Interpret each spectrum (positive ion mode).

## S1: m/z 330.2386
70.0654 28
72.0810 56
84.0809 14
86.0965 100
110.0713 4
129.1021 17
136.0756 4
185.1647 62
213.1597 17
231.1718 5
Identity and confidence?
C16H32N3O4+; most likely C16H31N3O4 as [M+H]+. No structure assigned. It comes off at 137 s.
Chance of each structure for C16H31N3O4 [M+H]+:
Leu-Val-Val, CC(C)CC(N)C(=O)NC(C(=O)NC(C(=O)O)C(C)C)C(C)C (0.11)
Ile-Val-Val, CCC(C)C(N)C(=O)NC(C(=O)NC(C(=O)O)C(C)C)C(C)C (0.05)
Val-Ile-Val, CCC(C)C(NC(=O)C(N)C(C)C)C(=O)NC(C(=O)O)C(C)C (0.05)
Val-Leu-Val, CC(C)CC(NC(=O)C(N)C(C)C)C(=O)NC(C(=O)O)C(C)C (0.03)
other (0.76)
Peak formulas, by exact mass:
70.0654 C4H8N+
72.0810 C4H10N+
84.0809 C5H10N+
86.0965 C5H12N+
110.0713 C5H8N3+
129.1021 C6H13N2O+
136.0756 C8H10NO+ loss of C8H22N2O3
185.1647 C10H21N2O+ loss of C6H11NO3
213.1597 C11H21N2O2+ loss of C5H11NO2

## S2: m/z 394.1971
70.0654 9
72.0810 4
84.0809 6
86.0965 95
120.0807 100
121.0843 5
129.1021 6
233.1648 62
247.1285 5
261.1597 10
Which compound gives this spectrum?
Tentatively Ile-Phe-Asp, CCC(C)C(N)C(=O)NC(Cc1ccccc1)C(=O)NC(CC(=O)O)C(=O)O or a related isomer (C19H27N3O6, [M+H]+). Class: Carboxylic acids and derivatives. It comes off at 124 s.
Chance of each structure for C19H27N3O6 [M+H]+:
Ile-Phe-Asp, CCC(C)C(N)C(=O)NC(Cc1ccccc1)C(=O)NC(CC(=O)O)C(=O)O (0.51)
Leu-Phe-Asp, CC(C)CC(N)C(=O)NC(Cc1ccccc1)C(=O)NC(CC(=O)O)C(=O)O (0.09)
other (0.40)
Peak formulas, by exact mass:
70.0654 C4H8N+
72.0810 C4H10N+
84.0809 C5H10N+
86.0965 C5H12N+
120.0807 C8H10N+
129.1021 C6H13N2O+
233.1648 C14H21N2O+ loss of C5H7NO5
247.1285 C10H19N2O5+ loss of C9H9NO
261.1597 C15H21N2O2+ loss of C4H7NO4

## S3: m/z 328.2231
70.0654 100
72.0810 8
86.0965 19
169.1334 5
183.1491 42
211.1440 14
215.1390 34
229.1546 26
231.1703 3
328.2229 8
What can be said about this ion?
Tentatively CCC(C)C(NC(=O)C1CCCN1C(=O)C(N)C(C)C)C(=O)O or a related isomer (C16H29N3O4, [M+H]+). It comes off at 131 s.
Chance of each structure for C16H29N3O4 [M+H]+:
Ile-Pro-Val, CCC(C)C(N)C(=O)N1CCCC1C(=O)NC(C(=O)O)C(C)C (0.28)
Leu-Pro-Val, CC(C)CC(N)C(=O)N1CCCC1C(=O)NC(C(=O)O)C(C)C (0.10)
CCC(C)C(NC(=O)C1CCCN1C(=O)C(N)C(C)C)C(=O)O (0.03)
other (0.59)
Peak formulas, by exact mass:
70.0654 C4H8N+
72.0810 C4H10N+
86.0965 C5H12N+
169.1334 C9H17N2O+ loss of C7H13NO3
183.1491 C10H19N2O+ loss of C6H11NO3
211.1440 C11H19N2O2+ loss of C5H11NO2
215.1390 C10H19N2O3+ loss of C6H11NO
229.1546 C11H21N2O3+ loss of C5H9NO
328.2229 C16H30N3O4+ (precursor)

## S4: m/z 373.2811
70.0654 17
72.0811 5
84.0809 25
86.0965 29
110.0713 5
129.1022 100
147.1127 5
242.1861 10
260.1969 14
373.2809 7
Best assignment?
Tentatively Lys-Ile-Leu, CCC(C)C(NC(=O)C(N)CCCCN)C(=O)NC(CC(C)C)C(=O)O or a related isomer (C18H36N4O4, [M+H]+). Class: Polypeptides. It comes off at 126 s.
Peak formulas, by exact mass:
70.0654 C4H8N+
72.0811 C4H10N+
84.0809 C5H10N+
86.0965 C5H12N+
110.0713 C5H8N3+
129.1022 C6H13N2O+
147.1127 C6H15N2O2+
242.1861 C12H24N3O2+ loss of C6H13NO2
260.1969 C12H26N3O3+ loss of C6H11NO
373.2809 C18H37N4O4+ (precursor)

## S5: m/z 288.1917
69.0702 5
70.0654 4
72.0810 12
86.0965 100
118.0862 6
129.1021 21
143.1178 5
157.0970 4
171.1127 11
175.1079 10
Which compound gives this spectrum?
Tentatively Ile-Gly-Val, CCC(C)C(N)C(=O)NCC(=O)NC(C(=O)O)C(C)C or a related isomer (C13H25N3O4, [M+H]+). Class: Polypeptides. It comes off at 118 s.
Chance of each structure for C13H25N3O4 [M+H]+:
Ile-Gly-Val, CCC(C)C(N)C(=O)NCC(=O)NC(C(=O)O)C(C)C (0.57)
Leu-Gly-Val, CC(C)CC(N)C(=O)NCC(=O)NC(C(=O)O)C(C)C (0.06)
other (0.37)
Peak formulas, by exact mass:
69.0702 C5H9+
70.0654 C4H8N+
72.0810 C4H10N+
86.0965 C5H12N+
118.0862 C5H12NO2+ loss of C8H14N2O2
129.1021 C6H13N2O+ loss of C7H13NO3
143.1178 C7H15N2O+ loss of C6H11NO3
171.1127 C8H15N2O2+ loss of C5H11NO2
175.1079 C7H15N2O3+ loss of C6H11NO

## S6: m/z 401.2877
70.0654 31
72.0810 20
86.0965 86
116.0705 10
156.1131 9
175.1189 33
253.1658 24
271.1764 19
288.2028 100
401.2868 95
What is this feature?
Tentatively Ile-Arg-Leu, CCC(C)C(N)C(=O)NC(CCCN=C(N)N)C(=O)NC(CC(C)C)C(=O)O or a related isomer (C18H36N6O4, [M+H]+). Class: Polypeptides. It comes off at 129 s.
Peak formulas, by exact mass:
70.0654 C4H8N+
72.0810 C4H10N+
86.0965 C5H12N+
116.0705 C5H10NO2+
156.1131 C7H14N3O+
175.1189 C6H15N4O2+
253.1658 C12H21N4O2+ loss of C6H16N2O2
271.1764 C12H23N4O3+ loss of C6H14N2O
288.2028 C12H26N5O3+ loss of C6H11NO
401.2868 C18H37N6O4+ (precursor)

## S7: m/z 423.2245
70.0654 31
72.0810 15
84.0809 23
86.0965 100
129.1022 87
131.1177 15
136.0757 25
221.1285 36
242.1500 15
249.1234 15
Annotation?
Tentatively Ile-Gln-Tyr, CCC(C)C(N)C(=O)NC(CCC(N)=O)C(=O)NC(Cc1ccc(O)cc1)C(=O)O or a related isomer (C20H30N4O6, [M+H]+). It comes off at 119 s.
Chance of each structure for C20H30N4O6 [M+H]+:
Ile-Gln-Tyr, CCC(C)C(N)C(=O)NC(CCC(N)=O)C(=O)NC(Cc1ccc(O)cc1)C(=O)O (0.22)
Leu-Gln-Tyr, CC(C)CC(N)C(=O)NC(CCC(N)=O)C(=O)NC(Cc1ccc(O)cc1)C(=O)O (0.04)
other (0.74)
Peak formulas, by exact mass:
70.0654 C4H8N+
72.0810 C4H10N+
84.0809 C5H10N+
86.0965 C5H12N+
129.1022 C6H13N2O+
131.1177 C6H15N2O+
136.0757 C8H10NO+
221.1285 C12H17N2O2+
242.1500 C11H20N3O3+ loss of C9H11NO3
249.1234 C13H17N2O3+ loss of C7H14N2O3

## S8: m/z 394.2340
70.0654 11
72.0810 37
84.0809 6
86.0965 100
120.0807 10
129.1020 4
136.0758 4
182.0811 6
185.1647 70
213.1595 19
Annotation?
Tentatively Leu-Val-Tyr, CC(C)CC(N)C(=O)NC(C(=O)NC(Cc1ccc(O)cc1)C(=O)O)C(C)C or a related isomer (C20H31N3O5, [M+H]+). Class: Polypeptides. It comes off at 141 s.
Chance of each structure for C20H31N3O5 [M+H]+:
Leu-Val-Tyr, CC(C)CC(N)C(=O)NC(C(=O)NC(Cc1ccc(O)cc1)C(=O)O)C(C)C (0.41)
Ile-Val-Tyr, CCC(C)C(N)C(=O)NC(C(=O)NC(Cc1ccc(O)cc1)C(=O)O)C(C)C (0.12)
other (0.47)
Peak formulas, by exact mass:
70.0654 C4H8N+
72.0810 C4H10N+
84.0809 C5H10N+
86.0965 C5H12N+
120.0807 C8H10N+
129.1020 C6H13N2O+
136.0758 C8H10NO+
182.0811 C9H12NO3+
185.1647 C10H21N2O+
213.1595 C11H21N2O2+ loss of C9H11NO3

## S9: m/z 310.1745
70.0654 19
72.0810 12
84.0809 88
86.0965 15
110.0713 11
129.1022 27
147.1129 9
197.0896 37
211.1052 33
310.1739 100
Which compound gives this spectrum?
C13H25N3NaO4+; most likely C13H25N3O4 as [M+Na]+. No structure assigned. It comes off at 118 s.
Peak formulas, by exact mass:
70.0654 C4H8N+
72.0810 C4H10N+
84.0809 C5H10N+
86.0965 C5H12N+
110.0713 C5H8N3+
129.1022 C6H13N2O+ loss of C7H12NNaO3
147.1129 C6H15N2O2+ loss of C7H10NNaO2
197.0896 C7H14N2NaO3+ loss of C6H11NO
211.1052 C8H16N2NaO3+ loss of C5H9NO
310.1739 C13H25N3NaO4+ (precursor)

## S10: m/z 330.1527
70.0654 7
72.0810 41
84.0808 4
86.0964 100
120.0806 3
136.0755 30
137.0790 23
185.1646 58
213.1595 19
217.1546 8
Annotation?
Fragments with one fitting formula: 136.0755 C8H10NO+, 86.0964 C5H12N+, 72.0810 C4H10N+, 70.0654 C4H8N+. It comes off at 143 s.

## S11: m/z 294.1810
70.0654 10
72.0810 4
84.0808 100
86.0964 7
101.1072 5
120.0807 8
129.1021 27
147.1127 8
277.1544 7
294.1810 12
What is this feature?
Tentatively Lysylphenylalanine, NCCCCC(N)C(=O)NC(Cc1ccccc1)C(=O)O or a related isomer (C15H23N3O3, [M+H]+). Class: Carboxylic acids and derivatives. It comes off at 147 s.
Chance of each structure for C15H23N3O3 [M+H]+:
Lysylphenylalanine, NCCCCC(N)C(=O)NC(Cc1ccccc1)C(=O)O (0.35)
phenylalanyllysine, NCCCCC(NC(=O)C(N)Cc1ccccc1)C(=O)O (0.06)
other (0.59)
Peak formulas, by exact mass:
70.0654 C4H8N+
72.0810 C4H10N+
84.0808 C5H10N+
86.0964 C5H12N+
101.1072 C5H13N2+ loss of C10H11NO3
120.0807 C8H10N+ loss of C7H14N2O3
129.1021 C6H13N2O+ loss of C9H11NO2
147.1127 C6H15N2O2+ loss of C9H9NO
277.1544 C15H21N2O3+ loss of NH3
294.1810 C15H24N3O3+ (precursor)

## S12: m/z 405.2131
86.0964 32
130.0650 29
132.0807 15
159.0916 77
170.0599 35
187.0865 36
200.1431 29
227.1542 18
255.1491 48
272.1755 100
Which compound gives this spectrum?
Tentatively CCC(C)C(NC(=O)C(N)Cc1c[nH]c2ccccc12)C(=O)NC(CO)C(=O)O or a related isomer (C20H28N4O5, [M+H]+). Class: Polypeptides. It comes off at 143 s.
Chance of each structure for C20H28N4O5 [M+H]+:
CCC(C)C(NC(=O)C(N)Cc1c[nH]c2ccccc12)C(=O)NC(CO)C(=O)O (0.15)
CC(C)CC(NC(=O)C(N)Cc1c[nH]c2ccccc12)C(=O)NC(CO)C(=O)O (0.05)
other (0.80)
Peak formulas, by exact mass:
86.0964 C5H12N+
130.0650 C9H8N+
132.0807 C9H10N+
159.0916 C10H11N2+
170.0599 C11H8NO+
187.0865 C11H11N2O+
200.1431 C14H18N+
227.1542 C15H19N2+ loss of C5H10N2O5
255.1491 C16H19N2O+ loss of C4H10N2O4
272.1755 C16H22N3O+ loss of C4H7NO4

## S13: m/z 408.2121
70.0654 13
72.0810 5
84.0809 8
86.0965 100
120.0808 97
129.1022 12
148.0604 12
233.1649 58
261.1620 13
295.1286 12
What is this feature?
C20H30N3O6+; most likely C20H29N3O6 as [M+H]+. No structure assigned. Class: Polypeptides. It comes off at 131 s.
Chance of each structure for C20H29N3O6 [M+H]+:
Leu-Phe-Glu, CC(C)CC(N)C(=O)NC(Cc1ccccc1)C(=O)NC(CCC(=O)O)C(=O)O (0.28)
Ile-Phe-Glu, CCC(C)C(N)C(=O)NC(Cc1ccccc1)C(=O)NC(CCC(=O)O)C(=O)O (0.17)
other (0.55)
Peak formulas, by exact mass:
70.0654 C4H8N+
72.0810 C4H10N+
84.0809 C5H10N+
86.0965 C5H12N+
120.0808 C8H10N+
129.1022 C6H13N2O+
148.0604 C5H10NO4+
233.1649 C14H21N2O+ loss of C6H9NO5
295.1286 C14H19N2O5+ loss of C6H11NO

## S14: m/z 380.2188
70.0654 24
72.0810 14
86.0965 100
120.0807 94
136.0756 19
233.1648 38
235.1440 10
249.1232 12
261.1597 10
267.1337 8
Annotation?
Tentatively Leu-Phe-Thr, CC(C)CC(N)C(=O)NC(Cc1ccccc1)C(=O)NC(C(=O)O)C(C)O or a related isomer (C19H29N3O5, [M+H]+). Class: Polypeptides. It comes off at 137 s.
Chance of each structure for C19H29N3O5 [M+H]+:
Ile-Phe-Thr, CCC(C)C(N)C(=O)NC(Cc1ccccc1)C(=O)NC(C(=O)O)C(C)O (0.22)
Leu-Phe-Thr, CC(C)CC(N)C(=O)NC(Cc1ccccc1)C(=O)NC(C(=O)O)C(C)O (0.19)
other (0.59)
Peak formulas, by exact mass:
70.0654 C4H8N+
72.0810 C4H10N+
86.0965 C5H12N+
120.0807 C8H10N+
136.0756 C8H10NO+
233.1648 C14H21N2O+ loss of C5H9NO4
235.1440 C13H19N2O2+ loss of C6H11NO3
249.1232 C13H17N2O3+ loss of C6H13NO2
261.1597 C15H21N2O2+ loss of C4H9NO3
267.1337 C13H19N2O4+ loss of C6H11NO

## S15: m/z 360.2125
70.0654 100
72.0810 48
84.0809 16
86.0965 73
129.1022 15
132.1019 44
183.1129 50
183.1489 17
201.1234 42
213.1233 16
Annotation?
Tentatively Glu-Val-Ile, CCC(C)C(NC(=O)C(NC(=O)C(N)CCC(=O)O)C(C)C)C(=O)O or a related isomer (C16H29N3O6, [M+H]+). It comes off at 125 s.
Chance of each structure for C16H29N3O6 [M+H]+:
Glu-Val-Ile, CCC(C)C(NC(=O)C(NC(=O)C(N)CCC(=O)O)C(C)C)C(=O)O (0.25)
Glu-Val-Leu, CC(C)CC(NC(=O)C(NC(=O)C(N)CCC(=O)O)C(C)C)C(=O)O (0.13)
other (0.62)
Peak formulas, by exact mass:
70.0654 C4H8N+
72.0810 C4H10N+
84.0809 C5H10N+
86.0965 C5H12N+
129.1022 C6H13N2O+
132.1019 C6H14NO2+
183.1129 C9H15N2O2+ loss of C7H15NO4
183.1489 C10H19N2O+ loss of C6H11NO5
201.1234 C9H17N2O3+ loss of C7H13NO3
213.1233 C10H17N2O3+ loss of C6H13NO3

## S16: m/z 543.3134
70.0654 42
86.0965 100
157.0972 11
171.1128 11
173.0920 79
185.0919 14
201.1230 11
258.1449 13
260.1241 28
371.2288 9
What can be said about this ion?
C24H43N6O8+; most likely C24H42N6O8 as [M+H]+. No structure assigned. It comes off at 149 s.
Chance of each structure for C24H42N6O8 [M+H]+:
CCC(C)C(N)C(=O)NCC(=O)NC(CC(C)C)C(=O)NC(CO)C(=O)N1CCCC1C(=O)NCC(=O)O (0.39)
other (0.61)
Peak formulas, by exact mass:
70.0654 C4H8N+
86.0965 C5H12N+
157.0972 C7H13N2O2+
171.1128 C8H15N2O2+
173.0920 C7H13N2O3+
185.0919 C8H13N2O3+
201.1230 C9H17N2O3+
258.1449 C11H20N3O4+
260.1241 C10H18N3O5+
371.2288 C17H31N4O5+ loss of C7H12N2O3

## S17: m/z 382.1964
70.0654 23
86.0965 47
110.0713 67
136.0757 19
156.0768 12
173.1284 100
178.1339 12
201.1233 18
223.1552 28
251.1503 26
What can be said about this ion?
Tentatively Ile-Ser-Tyr, CCC(C)C(N)C(=O)NC(CO)C(=O)NC(Cc1ccc(O)cc1)C(=O)O or a related isomer (C18H27N3O6, [M+H]+). Class: Polypeptides. It comes off at 116 s.
Chance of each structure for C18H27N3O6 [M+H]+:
Ile-Ser-Tyr, CCC(C)C(N)C(=O)NC(CO)C(=O)NC(Cc1ccc(O)cc1)C(=O)O (0.14)
Leu-Ser-Tyr, CC(C)CC(N)C(=O)NC(CO)C(=O)NC(Cc1ccc(O)cc1)C(=O)O (0.04)
other (0.82)
Peak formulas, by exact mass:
70.0654 C4H8N+
86.0965 C5H12N+
110.0713 C5H8N3+
136.0757 C8H10NO+
156.0768 C6H10N3O2+
173.1284 C8H17N2O2+
178.1339 C10H16N3+
201.1233 C9H17N2O3+ loss of C9H11NO3

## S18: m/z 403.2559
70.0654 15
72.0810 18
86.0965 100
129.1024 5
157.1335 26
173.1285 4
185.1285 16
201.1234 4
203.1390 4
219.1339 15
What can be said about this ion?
C18H35N4O6+; most likely C18H34N4O6 as [M+H]+. No structure assigned. It comes off at 117 s.
Peak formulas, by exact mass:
70.0654 C4H8N+
72.0810 C4H10N+
86.0965 C5H12N+
129.1024 C6H13N2O+
157.1335 C8H17N2O+
173.1285 C8H17N2O2+
185.1285 C9H17N2O2+
201.1234 C9H17N2O3+
203.1390 C9H19N2O3+
219.1339 C9H19N2O4+ loss of C9H16N2O2

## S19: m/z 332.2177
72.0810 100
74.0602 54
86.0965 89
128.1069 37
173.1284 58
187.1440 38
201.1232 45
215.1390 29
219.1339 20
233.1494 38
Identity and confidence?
C15H30N3O5+; most likely C15H29N3O5 as [M+H]+. No structure assigned. Class: Polypeptides. It comes off at 139 s.
Chance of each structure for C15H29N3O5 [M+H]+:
Leu-Thr-Val, CC(C)CC(N)C(=O)NC(C(=O)NC(C(=O)O)C(C)C)C(C)O (0.07)
Val-Thr-Leu, CC(C)CC(NC(=O)C(NC(=O)C(N)C(C)C)C(C)O)C(=O)O (0.07)
other (0.86)
Peak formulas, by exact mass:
72.0810 C4H10N+
74.0602 C3H8NO+
86.0965 C5H12N+
128.1069 C7H14NO+
173.1284 C8H17N2O2+ loss of C7H13NO3
187.1440 C9H19N2O2+ loss of C6H11NO3
201.1232 C9H17N2O3+ loss of C6H13NO2
215.1390 C10H19N2O3+ loss of C5H11NO2
219.1339 C9H19N2O4+ loss of C6H11NO
233.1494 C10H21N2O4+ loss of C5H9NO

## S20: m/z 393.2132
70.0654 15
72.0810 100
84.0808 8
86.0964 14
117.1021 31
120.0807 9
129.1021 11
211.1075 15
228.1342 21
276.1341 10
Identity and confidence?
Likely Val-Gln-Phe, CC(C)C(N)C(=O)NC(CCC(N)=O)C(=O)NC(Cc1ccccc1)C(=O)O or a close isomer (C19H28N4O5, [M+H]+). Class: Polypeptides. It comes off at 149 s.
Chance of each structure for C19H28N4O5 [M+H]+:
Val-Gln-Phe, CC(C)C(N)C(=O)NC(CCC(N)=O)C(=O)NC(Cc1ccccc1)C(=O)O (0.74)
other (0.26)
Peak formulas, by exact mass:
70.0654 C4H8N+
72.0810 C4H10N+
84.0808 C5H10N+
86.0964 C5H12N+
117.1021 C5H13N2O+
120.0807 C8H10N+
129.1021 C6H13N2O+
211.1075 C10H15N2O3+ loss of C9H14N2O2
228.1342 C10H18N3O3+ loss of C9H11NO2
276.1341 C14H18N3O3+ loss of C5H11NO2

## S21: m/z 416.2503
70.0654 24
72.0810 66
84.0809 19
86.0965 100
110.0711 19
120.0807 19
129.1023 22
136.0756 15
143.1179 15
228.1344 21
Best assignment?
Ion formula probably C18H34N5O6+. It comes off at 122 s.
Peak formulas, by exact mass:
70.0654 C4H8N+
72.0810 C4H10N+
84.0809 C5H10N+
86.0965 C5H12N+
110.0711 C5H8N3+
120.0807 C8H10N+
129.1023 C6H13N2O+
136.0756 C8H10NO+
143.1179 C7H15N2O+
228.1344 C10H18N3O3+ loss of C8H16N2O3

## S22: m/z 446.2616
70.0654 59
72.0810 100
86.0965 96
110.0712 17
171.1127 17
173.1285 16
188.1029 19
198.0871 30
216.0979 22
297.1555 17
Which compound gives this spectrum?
Ion formula probably C19H36N5O7+. A better scan would help confirm this. It comes off at 130 s.
Peak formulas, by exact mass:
70.0654 C4H8N+
72.0810 C4H10N+
86.0965 C5H12N+
110.0712 C5H8N3+
171.1127 C8H15N2O2+
173.1285 C8H17N2O2+
188.1029 C7H14N3O3+
198.0871 C8H12N3O3+
216.0979 C8H14N3O4+
297.1555 C13H21N4O4+ loss of C6H15NO3

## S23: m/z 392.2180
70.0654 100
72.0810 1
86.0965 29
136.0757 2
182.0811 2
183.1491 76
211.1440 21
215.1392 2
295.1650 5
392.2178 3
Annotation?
Tentatively Pro-Leu-Tyr, CC(C)CC(NC(=O)C1CCCN1)C(=O)NC(Cc1ccc(O)cc1)C(=O)O or a related isomer (C20H29N3O5, [M+H]+). It comes off at 133 s.
Chance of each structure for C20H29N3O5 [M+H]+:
Pro-Ile-Tyr, CCC(C)C(NC(=O)C1CCCN1)C(=O)NC(Cc1ccc(O)cc1)C(=O)O (0.25)
Pro-Leu-Tyr, CC(C)CC(NC(=O)C1CCCN1)C(=O)NC(Cc1ccc(O)cc1)C(=O)O (0.06)
other (0.69)
Peak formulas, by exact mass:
70.0654 C4H8N+
86.0965 C5H12N+
183.1491 C10H19N2O+
211.1440 C11H19N2O2+ loss of C9H11NO3
295.1650 C15H23N2O4+ loss of C5H7NO
392.2178 C20H30N3O5+ (precursor)

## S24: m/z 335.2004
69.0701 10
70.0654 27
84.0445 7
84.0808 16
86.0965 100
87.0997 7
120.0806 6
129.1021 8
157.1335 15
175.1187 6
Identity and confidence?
Fragments with one fitting formula: 157.1335 C8H17N2O+, 129.1021 C6H13N2O+, 120.0806 C8H10N+, 86.0965 C5H12N+, 84.0808 C5H10N+, 84.0445 C4H6NO+, 70.0654 C4H8N+, 69.0701 C5H9+. It comes off at 146 s.

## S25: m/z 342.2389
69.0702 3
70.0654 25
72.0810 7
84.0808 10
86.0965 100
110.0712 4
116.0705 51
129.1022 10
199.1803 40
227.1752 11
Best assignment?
Tentatively Ile-Ile-Pro, CCC(C)C(N)C(=O)NC(C(=O)N1CCCC1C(=O)O)C(C)CC or a related isomer (C17H31N3O4, [M+H]+). Class: Carboxylic acids and derivatives. It comes off at 141 s.
Chance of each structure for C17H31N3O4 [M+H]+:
Ile-Ile-Pro, CCC(C)C(N)C(=O)NC(C(=O)N1CCCC1C(=O)O)C(C)CC (0.25)
Ile-Leu-Pro, CCC(C)C(N)C(=O)NC(CC(C)C)C(=O)N1CCCC1C(=O)O (0.08)
Leu-Ile-Pro, CCC(C)C(NC(=O)C(N)CC(C)C)C(=O)N1CCCC1C(=O)O (0.05)
Leu-Leu-Pro, CC(C)CC(N)C(=O)NC(CC(C)C)C(=O)N1CCCC1C(=O)O (0.05)
other (0.57)
Peak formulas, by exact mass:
70.0654 C4H8N+
72.0810 C4H10N+
84.0808 C5H10N+
86.0965 C5H12N+
110.0712 C5H8N3+
116.0705 C5H10NO2+
129.1022 C6H13N2O+
199.1803 C11H23N2O+ loss of C6H9NO3
227.1752 C12H23N2O2+ loss of C5H9NO2

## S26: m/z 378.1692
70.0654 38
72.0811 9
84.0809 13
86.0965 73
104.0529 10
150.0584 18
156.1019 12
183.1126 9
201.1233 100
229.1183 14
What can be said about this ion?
C15H28N3O6S+; most likely C15H27N3O6S as [M+H]+. No structure assigned. Class: Polypeptides. It comes off at 123 s.
Chance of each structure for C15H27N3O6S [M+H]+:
Ile-Asp-Met, CCC(C)C(N)C(=O)NC(CC(=O)O)C(=O)NC(CCSC)C(=O)O (0.07)
Leu-Asp-Met, CSCCC(NC(=O)C(CC(=O)O)NC(=O)C(N)CC(C)C)C(=O)O (0.04)
other (0.89)
Peak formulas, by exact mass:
70.0654 C4H8N+
72.0811 C4H10N+
84.0809 C5H10N+
86.0965 C5H12N+
104.0529 C4H10NS+
150.0584 C5H12NO2S+
156.1019 C8H14NO2+
183.1126 C9H15N2O2+ loss of C6H13NO4S
201.1233 C9H17N2O3+ loss of C6H11NO3S
229.1183 C10H17N2O4+ loss of C5H11NO2S

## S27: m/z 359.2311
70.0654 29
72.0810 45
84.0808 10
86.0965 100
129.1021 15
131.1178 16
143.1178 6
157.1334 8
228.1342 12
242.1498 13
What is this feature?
Fragments with one fitting formula: 157.1334 C8H17N2O+, 143.1178 C7H15N2O+, 131.1178 C6H15N2O+, 129.1021 C6H13N2O+, 86.0965 C5H12N+, 84.0808 C5H10N+, 72.0810 C4H10N+, 70.0654 C4H8N+. It comes off at 134 s.

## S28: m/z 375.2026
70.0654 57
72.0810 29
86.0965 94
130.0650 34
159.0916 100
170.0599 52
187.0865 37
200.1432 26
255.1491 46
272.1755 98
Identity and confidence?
Tentatively CCC(C)C(N)C(=O)NC(Cc1c[nH]c2ccccc12)C(=O)NCC(=O)O or a related isomer (C19H26N4O4, [M+H]+). Class: Polypeptides. It comes off at 150 s.
Chance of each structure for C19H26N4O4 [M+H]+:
CC(C)CC(N)C(=O)NC(Cc1c[nH]c2ccccc12)C(=O)NCC(=O)O (0.30)
CCC(C)C(N)C(=O)NC(Cc1c[nH]c2ccccc12)C(=O)NCC(=O)O (0.08)
other (0.62)
Peak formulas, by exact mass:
70.0654 C4H8N+
72.0810 C4H10N+
86.0965 C5H12N+
130.0650 C9H8N+
159.0916 C10H11N2+
170.0599 C11H8NO+
187.0865 C11H11N2O+ loss of C8H16N2O3
200.1432 C14H18N+ loss of C5H9N3O4
255.1491 C16H19N2O+ loss of C3H8N2O3
272.1755 C16H22N3O+ loss of C3H5NO3

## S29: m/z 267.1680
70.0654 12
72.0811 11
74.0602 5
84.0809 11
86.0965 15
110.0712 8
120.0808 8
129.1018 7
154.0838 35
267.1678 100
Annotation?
Tentatively Leucylleucine, CC(C)CC(N)C(=O)NC(CC(C)C)C(=O)O or a related isomer (C12H24N2O3, [M+Na]+). Class: Carboxylic acids and derivatives. It comes off at 120 s.
Chance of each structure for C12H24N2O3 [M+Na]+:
Isoleucylisoleucine, CCC(C)C(N)C(=O)NC(C(=O)O)C(C)CC (0.06)
H-Ile-Leu-OH, CCC(C)C(N)C(=O)NC(CC(C)C)C(=O)O (0.04)
Leucylleucine, CC(C)CC(N)C(=O)NC(CC(C)C)C(=O)O (0.04)
other (0.86)
Peak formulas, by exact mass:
70.0654 C4H8N+ loss of C8H16NNaO3
72.0811 C4H10N+ loss of C8H14NNaO3
74.0602 C3H8NO+ loss of C9H16NNaO2
84.0809 C5H10N+ loss of C7H14NNaO3
86.0965 C5H12N+ loss of C7H12NNaO3
120.0808 C8H10N+ loss of C4H14NNaO3
129.1018 C6H13N2O+ loss of C6H11NaO2
154.0838 C6H13NNaO2+ loss of C6H11NO
267.1678 C12H24N2NaO3+ (precursor)

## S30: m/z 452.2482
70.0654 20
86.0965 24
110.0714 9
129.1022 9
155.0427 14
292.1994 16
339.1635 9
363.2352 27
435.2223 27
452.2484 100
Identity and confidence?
Ion formula probably C19H35N5NaO6+. It comes off at 116 s.
Peak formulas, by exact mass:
70.0654 C4H8N+
86.0965 C5H12N+
110.0714 C5H8N3+
129.1022 C6H13N2O+
155.0427 C4H8N2NaO3+
292.1994 C14H27N3NaO2+ loss of C5H8N2O4
339.1635 C13H24N4NaO5+ loss of C6H11NO
363.2352 C17H32N4NaO3+ loss of C2H3NO3
435.2223 C19H32N4NaO6+ loss of NH3
452.2484 C19H35N5NaO6+ (precursor)

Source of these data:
Source given for the study: environmental samples
Instrument: Q Exactive
Study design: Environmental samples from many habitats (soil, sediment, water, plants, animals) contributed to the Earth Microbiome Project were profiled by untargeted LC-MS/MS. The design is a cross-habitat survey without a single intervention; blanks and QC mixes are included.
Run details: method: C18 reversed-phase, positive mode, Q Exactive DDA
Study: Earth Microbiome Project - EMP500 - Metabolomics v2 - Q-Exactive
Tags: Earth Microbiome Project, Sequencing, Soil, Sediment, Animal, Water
